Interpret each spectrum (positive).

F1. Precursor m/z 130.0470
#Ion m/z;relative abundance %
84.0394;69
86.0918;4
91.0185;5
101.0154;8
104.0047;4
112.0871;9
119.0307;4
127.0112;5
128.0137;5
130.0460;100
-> Composition C3H9NNaO3+; not identified further. This scan alone may not settle the call. RT = 0.3 min

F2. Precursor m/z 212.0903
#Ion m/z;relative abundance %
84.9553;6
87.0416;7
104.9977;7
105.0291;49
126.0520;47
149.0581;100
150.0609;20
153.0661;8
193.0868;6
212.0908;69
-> Likely formula C10H10O4 ([M+NH4]+, ion C10H14NO4+). RT = 0.5 min

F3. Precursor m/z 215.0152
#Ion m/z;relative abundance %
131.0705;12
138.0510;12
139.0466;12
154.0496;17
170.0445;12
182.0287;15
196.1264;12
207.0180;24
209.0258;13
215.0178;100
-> Tentative composition C6H8NaO7+. Another ion of the same compound would help confirm this. RT = 0.3 min

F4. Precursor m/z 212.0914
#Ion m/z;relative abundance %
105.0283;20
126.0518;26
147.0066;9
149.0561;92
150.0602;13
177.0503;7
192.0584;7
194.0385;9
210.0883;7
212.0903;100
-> Tentative composition C10H14NO4+. Much of the strong signal is not assigned to this ion. RT = 0.5 min

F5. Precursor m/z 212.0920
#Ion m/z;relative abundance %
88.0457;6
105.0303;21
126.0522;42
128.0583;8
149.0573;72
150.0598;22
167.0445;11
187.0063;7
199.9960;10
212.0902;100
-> Likely formula C10H10O4 ([M+NH4]+, ion C10H14NO4+). Much of the strong signal is not assigned to this ion. RT = 0.5 min

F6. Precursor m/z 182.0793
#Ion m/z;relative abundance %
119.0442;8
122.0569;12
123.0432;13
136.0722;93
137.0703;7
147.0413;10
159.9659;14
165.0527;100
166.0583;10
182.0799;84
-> Composition C9H12NO3+; not identified further. This scan alone may not settle the call. RT = 0.4 min

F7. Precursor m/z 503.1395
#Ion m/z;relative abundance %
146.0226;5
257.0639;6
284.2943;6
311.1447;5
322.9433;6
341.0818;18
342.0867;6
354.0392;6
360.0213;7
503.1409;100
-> Mass differences fit C6H10O5 to 341.0818. RT = 0.5 min

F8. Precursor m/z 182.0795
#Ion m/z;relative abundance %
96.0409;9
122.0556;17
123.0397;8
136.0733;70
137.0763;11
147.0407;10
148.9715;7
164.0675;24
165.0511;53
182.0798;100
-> Tentative composition C9H12NO3+. RT = 0.3 min

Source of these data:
Source: Homo sapiens
Instrument: maXis
Material: skin
Clinical group: healthy
Title: DrugMetabolism
